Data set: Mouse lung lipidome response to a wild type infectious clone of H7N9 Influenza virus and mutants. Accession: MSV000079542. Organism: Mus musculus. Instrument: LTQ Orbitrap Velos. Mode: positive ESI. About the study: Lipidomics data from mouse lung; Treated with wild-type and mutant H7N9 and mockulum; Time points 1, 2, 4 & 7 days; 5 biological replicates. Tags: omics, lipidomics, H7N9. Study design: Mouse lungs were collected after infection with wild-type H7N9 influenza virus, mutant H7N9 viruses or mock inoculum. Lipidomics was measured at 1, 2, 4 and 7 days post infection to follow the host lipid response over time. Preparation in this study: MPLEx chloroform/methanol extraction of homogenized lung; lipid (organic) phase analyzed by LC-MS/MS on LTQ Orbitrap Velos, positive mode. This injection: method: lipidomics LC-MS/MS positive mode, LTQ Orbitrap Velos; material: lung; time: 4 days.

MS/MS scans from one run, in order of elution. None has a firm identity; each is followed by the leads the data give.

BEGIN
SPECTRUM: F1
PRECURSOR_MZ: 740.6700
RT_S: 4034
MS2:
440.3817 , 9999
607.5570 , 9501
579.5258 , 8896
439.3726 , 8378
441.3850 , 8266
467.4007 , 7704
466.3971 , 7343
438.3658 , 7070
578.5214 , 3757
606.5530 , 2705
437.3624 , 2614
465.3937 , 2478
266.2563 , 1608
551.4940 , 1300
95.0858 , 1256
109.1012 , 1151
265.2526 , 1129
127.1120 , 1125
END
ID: Fragments with one fitting formula: 127.1120 C8H15O+, 109.1012 C8H13+, 95.0858 C7H11+. No confident formula. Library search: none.

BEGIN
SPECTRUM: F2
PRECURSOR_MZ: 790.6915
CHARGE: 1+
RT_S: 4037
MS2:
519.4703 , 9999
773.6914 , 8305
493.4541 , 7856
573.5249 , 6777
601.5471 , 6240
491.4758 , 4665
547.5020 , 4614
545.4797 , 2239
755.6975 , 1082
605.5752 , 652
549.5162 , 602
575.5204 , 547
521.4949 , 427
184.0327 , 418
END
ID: Composition C49H92NO6+; not identified further. This scan alone may not settle the call. Much of the strong signal is not assigned to this ion.

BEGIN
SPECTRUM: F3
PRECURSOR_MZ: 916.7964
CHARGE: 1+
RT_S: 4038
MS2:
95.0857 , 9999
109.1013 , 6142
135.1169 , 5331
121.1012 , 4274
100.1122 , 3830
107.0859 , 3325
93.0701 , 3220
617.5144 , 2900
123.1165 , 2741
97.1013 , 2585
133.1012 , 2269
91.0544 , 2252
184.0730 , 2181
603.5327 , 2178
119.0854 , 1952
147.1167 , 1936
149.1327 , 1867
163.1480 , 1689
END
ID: Ion formula probably C57H106NO7+. (p = 0.81)

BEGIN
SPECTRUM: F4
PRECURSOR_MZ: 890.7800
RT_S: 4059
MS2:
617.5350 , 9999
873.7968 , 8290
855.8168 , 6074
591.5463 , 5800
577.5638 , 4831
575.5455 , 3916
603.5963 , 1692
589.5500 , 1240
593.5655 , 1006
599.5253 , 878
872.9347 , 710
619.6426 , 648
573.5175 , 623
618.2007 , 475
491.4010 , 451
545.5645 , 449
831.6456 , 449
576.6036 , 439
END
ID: Composition C55H104NO7+; not identified further. This scan alone may not settle the call.

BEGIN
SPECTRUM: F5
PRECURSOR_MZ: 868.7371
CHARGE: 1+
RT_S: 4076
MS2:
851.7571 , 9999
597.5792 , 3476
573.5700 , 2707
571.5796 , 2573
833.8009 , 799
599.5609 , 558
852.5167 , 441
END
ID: Ion formula probably C55H98NO6+. Much of the strong signal is not assigned to this ion.

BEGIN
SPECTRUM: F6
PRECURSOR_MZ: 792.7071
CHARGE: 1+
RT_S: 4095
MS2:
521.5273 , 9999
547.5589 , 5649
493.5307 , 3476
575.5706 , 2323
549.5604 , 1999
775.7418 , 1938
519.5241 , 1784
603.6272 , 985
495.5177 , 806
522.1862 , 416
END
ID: Composition C49H94NO6+; not identified further. This scan alone may not settle the call.

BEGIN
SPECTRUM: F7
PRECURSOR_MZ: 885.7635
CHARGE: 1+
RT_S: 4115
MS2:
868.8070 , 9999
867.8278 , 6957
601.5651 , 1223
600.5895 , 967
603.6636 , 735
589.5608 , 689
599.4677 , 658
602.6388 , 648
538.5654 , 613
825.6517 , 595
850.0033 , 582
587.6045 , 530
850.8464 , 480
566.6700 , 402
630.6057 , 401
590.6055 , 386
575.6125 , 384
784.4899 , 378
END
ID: Ion formula probably C55H101N2O6+. Another ion of the same compound would help confirm this. Much of the strong signal is not assigned to this ion.

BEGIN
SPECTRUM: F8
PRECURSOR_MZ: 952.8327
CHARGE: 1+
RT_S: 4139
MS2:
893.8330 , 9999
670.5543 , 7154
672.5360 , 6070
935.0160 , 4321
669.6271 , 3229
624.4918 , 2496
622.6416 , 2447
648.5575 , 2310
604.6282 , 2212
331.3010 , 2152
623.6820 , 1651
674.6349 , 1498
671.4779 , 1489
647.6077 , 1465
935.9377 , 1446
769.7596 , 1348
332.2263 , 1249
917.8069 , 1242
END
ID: Ion formula probably C61H110NO6+. Class: Glycerolipids. (p = 0.85)

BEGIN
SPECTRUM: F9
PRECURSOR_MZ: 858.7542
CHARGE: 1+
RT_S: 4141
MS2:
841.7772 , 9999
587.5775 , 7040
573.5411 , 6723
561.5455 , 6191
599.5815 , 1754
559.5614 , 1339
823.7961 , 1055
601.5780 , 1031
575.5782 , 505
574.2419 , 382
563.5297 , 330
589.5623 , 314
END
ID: Ion formula probably C54H100NO6+.

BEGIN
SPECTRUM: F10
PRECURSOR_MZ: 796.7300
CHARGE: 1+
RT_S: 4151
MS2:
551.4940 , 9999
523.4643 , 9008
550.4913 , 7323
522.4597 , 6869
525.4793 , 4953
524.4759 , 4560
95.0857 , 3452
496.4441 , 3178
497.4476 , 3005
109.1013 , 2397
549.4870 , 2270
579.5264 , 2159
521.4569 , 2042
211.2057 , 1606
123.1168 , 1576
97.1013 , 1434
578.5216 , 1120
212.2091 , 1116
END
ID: Fragments with one fitting formula: 123.1168 C9H15+, 109.1013 C8H13+, 97.1013 C7H13+, 95.0857 C7H11+. No confident formula. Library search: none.

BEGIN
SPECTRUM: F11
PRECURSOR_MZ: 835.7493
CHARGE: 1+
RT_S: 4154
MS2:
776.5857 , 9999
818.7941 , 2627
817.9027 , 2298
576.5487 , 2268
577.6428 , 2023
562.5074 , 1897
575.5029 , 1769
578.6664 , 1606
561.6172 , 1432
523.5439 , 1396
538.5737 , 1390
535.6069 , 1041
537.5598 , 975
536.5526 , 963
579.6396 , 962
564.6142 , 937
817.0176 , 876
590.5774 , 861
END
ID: Ion formula probably C51H99N2O6+. Another ion of the same compound would help confirm this.

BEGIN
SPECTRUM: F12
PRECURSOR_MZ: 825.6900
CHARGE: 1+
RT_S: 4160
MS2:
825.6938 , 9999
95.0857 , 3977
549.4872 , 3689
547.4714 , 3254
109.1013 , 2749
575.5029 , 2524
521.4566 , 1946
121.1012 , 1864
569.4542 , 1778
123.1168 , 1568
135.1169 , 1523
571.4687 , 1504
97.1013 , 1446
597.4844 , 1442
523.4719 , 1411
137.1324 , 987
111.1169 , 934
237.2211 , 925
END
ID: C51H94NaO6+; most likely C51H94O6 as [M+Na]+. No structure assigned. Class: Glycerolipids. (p = 0.89)

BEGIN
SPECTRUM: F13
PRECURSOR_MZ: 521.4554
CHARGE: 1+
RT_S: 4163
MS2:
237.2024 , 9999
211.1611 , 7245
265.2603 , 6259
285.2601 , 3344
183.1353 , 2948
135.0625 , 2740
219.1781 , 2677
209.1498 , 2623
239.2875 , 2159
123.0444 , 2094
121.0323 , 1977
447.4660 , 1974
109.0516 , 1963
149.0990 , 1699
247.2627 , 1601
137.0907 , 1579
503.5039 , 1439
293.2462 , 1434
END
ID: Composition C33H61O4+; not identified further. This scan alone may not settle the call.

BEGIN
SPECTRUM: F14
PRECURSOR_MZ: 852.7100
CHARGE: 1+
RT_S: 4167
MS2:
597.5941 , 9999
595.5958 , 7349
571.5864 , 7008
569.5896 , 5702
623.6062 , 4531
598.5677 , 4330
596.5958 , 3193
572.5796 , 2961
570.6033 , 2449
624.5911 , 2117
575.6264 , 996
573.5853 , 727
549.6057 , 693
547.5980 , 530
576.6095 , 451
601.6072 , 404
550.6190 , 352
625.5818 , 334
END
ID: Ion formula probably C53H96NaO6+. The selected precursor is its M+1 isotope peak.

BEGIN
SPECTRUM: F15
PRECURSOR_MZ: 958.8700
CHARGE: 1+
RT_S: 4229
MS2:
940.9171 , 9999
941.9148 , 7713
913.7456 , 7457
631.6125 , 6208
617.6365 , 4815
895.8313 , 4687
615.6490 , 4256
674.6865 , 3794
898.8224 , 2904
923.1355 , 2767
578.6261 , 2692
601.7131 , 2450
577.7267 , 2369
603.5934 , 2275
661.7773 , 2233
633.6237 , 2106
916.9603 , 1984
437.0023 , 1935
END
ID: Ion formula probably C61H114NO6+. The selected precursor is its M+2 isotope peak.

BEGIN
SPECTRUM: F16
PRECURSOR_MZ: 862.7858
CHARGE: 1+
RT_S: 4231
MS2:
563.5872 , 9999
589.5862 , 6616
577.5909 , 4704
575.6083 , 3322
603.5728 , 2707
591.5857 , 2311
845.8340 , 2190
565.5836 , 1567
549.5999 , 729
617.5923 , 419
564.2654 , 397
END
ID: Composition C54H104NO6+; not identified further. This scan alone may not settle the call.

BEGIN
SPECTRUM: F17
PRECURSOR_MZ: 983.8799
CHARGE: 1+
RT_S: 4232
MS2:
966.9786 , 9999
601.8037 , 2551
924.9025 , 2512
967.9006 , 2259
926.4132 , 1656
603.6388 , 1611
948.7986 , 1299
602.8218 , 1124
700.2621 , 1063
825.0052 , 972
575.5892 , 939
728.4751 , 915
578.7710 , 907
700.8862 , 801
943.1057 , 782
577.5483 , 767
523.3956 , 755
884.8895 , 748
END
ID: Ion formula probably C63H116NO6+. The selected precursor is its M+1 isotope peak.

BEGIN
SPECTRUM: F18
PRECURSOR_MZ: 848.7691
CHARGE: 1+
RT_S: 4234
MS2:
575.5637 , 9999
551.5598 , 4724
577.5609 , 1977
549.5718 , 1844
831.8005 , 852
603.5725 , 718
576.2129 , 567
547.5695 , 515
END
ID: Ion formula probably C53H102NO6+. This scan alone may not settle the call. (p = 0.84)

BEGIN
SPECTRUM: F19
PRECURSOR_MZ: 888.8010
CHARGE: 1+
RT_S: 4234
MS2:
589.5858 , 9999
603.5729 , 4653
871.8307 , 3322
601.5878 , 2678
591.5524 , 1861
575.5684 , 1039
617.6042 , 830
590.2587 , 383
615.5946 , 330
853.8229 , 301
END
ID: Composition C56H106NO6+; not identified further. This scan alone may not settle the call. Much of the strong signal is not assigned to this ion.

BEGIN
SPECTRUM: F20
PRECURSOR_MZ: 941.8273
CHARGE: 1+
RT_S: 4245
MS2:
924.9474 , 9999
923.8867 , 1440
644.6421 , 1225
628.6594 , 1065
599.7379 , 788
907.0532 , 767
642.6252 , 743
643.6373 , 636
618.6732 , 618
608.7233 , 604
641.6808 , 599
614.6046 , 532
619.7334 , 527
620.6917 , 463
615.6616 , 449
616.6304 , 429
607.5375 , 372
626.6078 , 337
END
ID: Ion formula probably C59H109N2O6+. Another ion of the same compound would help confirm this. Much of the strong signal is not assigned to this ion.

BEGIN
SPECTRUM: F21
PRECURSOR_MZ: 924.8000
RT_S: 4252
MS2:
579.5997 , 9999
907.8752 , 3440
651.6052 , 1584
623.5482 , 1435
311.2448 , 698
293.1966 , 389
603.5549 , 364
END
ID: Ion formula probably C59H106NO6+.

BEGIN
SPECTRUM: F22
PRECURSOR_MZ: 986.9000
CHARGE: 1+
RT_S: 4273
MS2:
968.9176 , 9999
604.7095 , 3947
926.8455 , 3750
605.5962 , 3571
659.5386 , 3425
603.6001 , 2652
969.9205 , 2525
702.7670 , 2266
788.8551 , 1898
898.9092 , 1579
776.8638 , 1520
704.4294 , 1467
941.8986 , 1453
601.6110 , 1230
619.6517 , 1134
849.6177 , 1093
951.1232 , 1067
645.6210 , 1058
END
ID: Ion formula probably C63H118NO6+. The selected precursor is its M+2 isotope peak.

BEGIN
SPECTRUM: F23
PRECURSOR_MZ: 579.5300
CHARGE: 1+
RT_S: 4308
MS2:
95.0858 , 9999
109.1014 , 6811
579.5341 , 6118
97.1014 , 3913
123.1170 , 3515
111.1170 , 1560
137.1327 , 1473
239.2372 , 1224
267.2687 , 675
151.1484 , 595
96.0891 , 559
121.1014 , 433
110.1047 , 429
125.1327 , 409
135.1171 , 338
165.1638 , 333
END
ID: Fragments with one fitting formula: 151.1484 C11H19+, 137.1327 C10H17+, 123.1170 C9H15+, 111.1170 C8H15+, 109.1014 C8H13+, 97.1014 C7H13+, 95.0858 C7H11+. No confident formula. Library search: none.

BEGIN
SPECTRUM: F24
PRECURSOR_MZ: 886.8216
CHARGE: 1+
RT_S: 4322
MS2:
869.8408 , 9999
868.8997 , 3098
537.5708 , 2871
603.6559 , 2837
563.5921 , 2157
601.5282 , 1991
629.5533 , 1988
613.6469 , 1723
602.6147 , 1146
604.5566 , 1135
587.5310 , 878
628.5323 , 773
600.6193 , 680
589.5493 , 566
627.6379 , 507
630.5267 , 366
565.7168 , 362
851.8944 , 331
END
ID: Ion formula probably C57H108NO5+.

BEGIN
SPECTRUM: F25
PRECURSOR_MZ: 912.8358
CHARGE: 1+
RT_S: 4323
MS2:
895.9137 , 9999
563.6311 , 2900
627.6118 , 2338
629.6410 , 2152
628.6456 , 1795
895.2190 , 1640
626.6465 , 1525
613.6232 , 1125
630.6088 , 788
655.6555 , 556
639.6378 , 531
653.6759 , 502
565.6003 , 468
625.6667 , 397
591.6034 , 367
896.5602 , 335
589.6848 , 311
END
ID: Ion formula probably C59H110NO5+. This scan alone may not settle the call.
